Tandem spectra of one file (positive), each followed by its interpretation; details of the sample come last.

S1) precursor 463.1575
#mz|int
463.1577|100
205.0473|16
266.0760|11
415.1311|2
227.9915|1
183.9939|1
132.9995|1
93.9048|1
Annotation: [M+Na]+ of C21H28O10; best candidate, uncertain: COc1cc(C(O)C(CO)Oc2c(OC)cc(C(O)C(O)CO)cc2OC)ccc1O. Confidence 0.59. RT 179 s.
Candidates for C21H28O10 [M+Na]+, with the chance of each: COc1cc(C(O)C(CO)Oc2c(OC)cc(C(O)C(O)CO)cc2OC)ccc1O: 59% | not listed: 41%

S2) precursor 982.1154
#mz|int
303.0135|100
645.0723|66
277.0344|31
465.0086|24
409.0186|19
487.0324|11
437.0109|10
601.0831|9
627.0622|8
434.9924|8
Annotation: Ion C42H32NO27+, likely [M+NH4]+ of C42H28O27; structure open. Confidence 0.83. RT 215 s.

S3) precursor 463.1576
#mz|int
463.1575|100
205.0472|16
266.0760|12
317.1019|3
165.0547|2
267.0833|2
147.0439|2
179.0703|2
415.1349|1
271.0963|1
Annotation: Neutral losses: C6H10O4 to 317.1019. [M+Na]+ of C21H28O10; best candidate, uncertain: COc1cc(C(O)C(CO)Oc2c(OC)cc(C(O)C(O)CO)cc2OC)ccc1O. Confidence 0.70. RT 209 s.
Candidates for C21H28O10 [M+Na]+, with the chance of each: COc1cc(C(O)C(CO)Oc2c(OC)cc(C(O)C(O)CO)cc2OC)ccc1O: 70% | not listed: 30%

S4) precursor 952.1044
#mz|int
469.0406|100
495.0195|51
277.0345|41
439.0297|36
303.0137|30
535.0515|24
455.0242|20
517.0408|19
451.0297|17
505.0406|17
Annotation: Tentatively Castalagin, O=C1OCC2OC(=O)c3cc(O)c(O)c(O)c3-c3c(O)c(O)c(O)c4c3C(=O)OC(C2OC(=O)c2cc(O)c(O)c(O)c2-c2c1cc(O)c(O)c2O)C1OC(=O)c2c-4c(O)c(O)c(O)c2C1O or a related isomer (C41H26O26, [M+NH4]+). Confidence 0.52. RT 187 s.
Candidates for C41H26O26 [M+NH4]+, with the chance of each: Castalagin, O=C1OCC2OC(=O)c3cc(O)c(O)c(O)c3-c3c(O)c(O)c(O)c4c3C(=O)OC(C2OC(=O)c2cc(O)c(O)c(O)c2-c2c1cc(O)c(O)c2O)C1OC(=O)c2c-4c(O)c(O)c(O)c2C1O: 38% | O=C1OCC2OC(=O)c3cc(O)c(O)c(O)c3-c3c(O)c(O)c(O)c4c3C(=O)OC(C2OC(=O)c2cc(O)c(O)c(O)c2-c2cc1c(O)c(O)c2O)C1OC(=O)c2c-4c(O)c(O)c(O)c2C1O: 4% | O=C1OC2C(COC(=O)c3cc(O)c(O)c(O)c3-c3cc1c(O)c(O)c3O)OC(=O)c1cc(O)c(O)c(O)c1-c1c(O)c(O)c(O)c3c1C(=O)OC2C1OC(=O)c2c-3c(O)c(O)c(O)c2C1O: 4% | not listed: 54%

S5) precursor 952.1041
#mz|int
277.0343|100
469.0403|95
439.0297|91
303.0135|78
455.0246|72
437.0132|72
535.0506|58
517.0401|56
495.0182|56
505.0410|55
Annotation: Tentatively Castalagin, O=C1OCC2OC(=O)c3cc(O)c(O)c(O)c3-c3c(O)c(O)c(O)c4c3C(=O)OC(C2OC(=O)c2cc(O)c(O)c(O)c2-c2c1cc(O)c(O)c2O)C1OC(=O)c2c-4c(O)c(O)c(O)c2C1O or a related isomer (C41H26O26, [M+NH4]+). Confidence 0.52. RT 156 s.
Candidates for C41H26O26 [M+NH4]+, with the chance of each: Castalagin, O=C1OCC2OC(=O)c3cc(O)c(O)c(O)c3-c3c(O)c(O)c(O)c4c3C(=O)OC(C2OC(=O)c2cc(O)c(O)c(O)c2-c2c1cc(O)c(O)c2O)C1OC(=O)c2c-4c(O)c(O)c(O)c2C1O: 38% | O=C1OCC2OC(=O)c3cc(O)c(O)c(O)c3-c3c(O)c(O)c(O)c4c3C(=O)OC(C2OC(=O)c2cc(O)c(O)c(O)c2-c2cc1c(O)c(O)c2O)C1OC(=O)c2c-4c(O)c(O)c(O)c2C1O: 4% | O=C1OC2C(COC(=O)c3cc(O)c(O)c(O)c3-c3cc1c(O)c(O)c3O)OC(=O)c1cc(O)c(O)c(O)c1-c1c(O)c(O)c(O)c3c1C(=O)OC2C1OC(=O)c2c-3c(O)c(O)c(O)c2C1O: 4% | not listed: 54%

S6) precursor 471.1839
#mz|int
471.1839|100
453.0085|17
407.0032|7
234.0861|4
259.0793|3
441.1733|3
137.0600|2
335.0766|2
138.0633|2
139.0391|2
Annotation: Neutral losses: CH2O to 441.1733. Best ion formula, uncertain: C20H32NaO11+. This spectrum alone may not be enough to confirm it. RT 202 s.

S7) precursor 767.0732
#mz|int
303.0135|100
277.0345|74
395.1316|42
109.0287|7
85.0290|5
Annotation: Best ion formula, uncertain: C34H23O21+. Confidence 0.60. RT 210 s.

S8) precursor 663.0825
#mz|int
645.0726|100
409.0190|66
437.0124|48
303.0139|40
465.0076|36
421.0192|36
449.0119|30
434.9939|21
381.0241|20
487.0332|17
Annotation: Neutral losses: H2O to 645.0726. Ion C28H23O19+, likely [M+H]+ of C28H22O19; structure open. Confidence 0.84. RT 214 s.

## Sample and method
Source: Quercus velutina
Mass spectrometer: Orbitrap Fusion
Study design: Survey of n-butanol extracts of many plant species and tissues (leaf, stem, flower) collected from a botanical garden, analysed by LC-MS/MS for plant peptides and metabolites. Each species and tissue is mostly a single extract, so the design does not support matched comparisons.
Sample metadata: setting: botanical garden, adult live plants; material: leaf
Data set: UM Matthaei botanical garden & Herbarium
Keywords: Plant peptides
